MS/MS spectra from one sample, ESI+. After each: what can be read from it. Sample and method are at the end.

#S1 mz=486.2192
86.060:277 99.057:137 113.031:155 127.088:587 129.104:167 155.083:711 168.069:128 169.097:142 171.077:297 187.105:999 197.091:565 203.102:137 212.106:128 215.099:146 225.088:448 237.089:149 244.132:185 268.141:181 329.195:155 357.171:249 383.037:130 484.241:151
By mass alone: 127.088 C6H11N2O+, 86.060 C4H8NO+. tR 61 s.

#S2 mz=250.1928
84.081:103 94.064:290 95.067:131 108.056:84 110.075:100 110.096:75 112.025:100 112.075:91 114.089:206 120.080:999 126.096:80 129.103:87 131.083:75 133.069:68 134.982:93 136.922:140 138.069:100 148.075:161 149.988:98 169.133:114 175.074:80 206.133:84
By mass alone: 120.080 C8H10N+, 84.081 C5H10N+. Possible markers: 120.080 (phenylalanine immonium). tR 131 s.

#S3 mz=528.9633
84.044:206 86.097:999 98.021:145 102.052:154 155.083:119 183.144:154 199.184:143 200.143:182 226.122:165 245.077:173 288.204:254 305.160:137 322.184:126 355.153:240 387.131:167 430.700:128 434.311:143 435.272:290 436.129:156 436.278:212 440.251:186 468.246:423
By mass alone: 86.097 C5H12N+, 84.044 C4H6NO+. Possible markers: 86.097 (leucine or isoleucine immonium), 84.044 (glutamate or glutamine fragment). tR 181 s.

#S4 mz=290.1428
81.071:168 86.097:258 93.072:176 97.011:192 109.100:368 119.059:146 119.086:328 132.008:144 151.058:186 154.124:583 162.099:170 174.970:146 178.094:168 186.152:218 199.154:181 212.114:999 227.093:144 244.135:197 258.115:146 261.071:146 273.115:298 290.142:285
Precursor loses NH3 to 273.115. By mass alone: 119.086 C9H11+, 109.100 C8H13+, 86.097 C5H12N+, 81.071 C6H9+. Possible markers: 86.097 (leucine or isoleucine immonium). tR 183 s.

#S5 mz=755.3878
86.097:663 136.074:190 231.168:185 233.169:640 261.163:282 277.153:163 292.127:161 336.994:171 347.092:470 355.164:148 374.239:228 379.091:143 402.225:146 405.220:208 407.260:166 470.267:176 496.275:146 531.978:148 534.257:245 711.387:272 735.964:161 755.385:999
By mass alone: 86.097 C5H12N+. Possible markers: 86.097 (leucine or isoleucine immonium). tR 229 s.

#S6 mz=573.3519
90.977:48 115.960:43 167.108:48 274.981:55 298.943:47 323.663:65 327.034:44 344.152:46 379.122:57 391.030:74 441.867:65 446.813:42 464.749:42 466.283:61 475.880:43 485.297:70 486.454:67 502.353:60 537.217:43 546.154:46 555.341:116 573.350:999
The ion is C30H50N2NaO7+. Another ion of the same compound would help confirm this. tR 259 s.

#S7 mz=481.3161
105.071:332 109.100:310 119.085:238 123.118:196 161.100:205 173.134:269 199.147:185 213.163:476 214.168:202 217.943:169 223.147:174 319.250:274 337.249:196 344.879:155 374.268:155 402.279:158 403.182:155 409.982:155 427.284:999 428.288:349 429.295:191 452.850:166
Precursor loses 3 H2O to 427.284. By mass alone: 119.085 C9H11+. tR 318 s.

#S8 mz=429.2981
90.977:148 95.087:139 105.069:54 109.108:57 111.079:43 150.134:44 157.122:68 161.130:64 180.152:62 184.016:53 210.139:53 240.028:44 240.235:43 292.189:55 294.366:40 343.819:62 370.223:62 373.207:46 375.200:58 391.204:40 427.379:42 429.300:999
Precursor loses C3H9N to 370.223. By mass alone: 105.069 C8H9+. tR 399 s.

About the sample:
Species: Bifidobacterium angulatum
Acquired on: maXis
Study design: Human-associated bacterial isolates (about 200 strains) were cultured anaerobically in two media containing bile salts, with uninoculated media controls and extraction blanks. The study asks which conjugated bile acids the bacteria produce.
Sample: method: polar C18 reverse phase, positive ESI, maXis Q-ToF; time: 72 h anaerobic incubation; material: bacterial culture; strain: Bifidobacterium angulatum F16_22; medium: fecal culture medium with bile salts; extract: methanol
Study: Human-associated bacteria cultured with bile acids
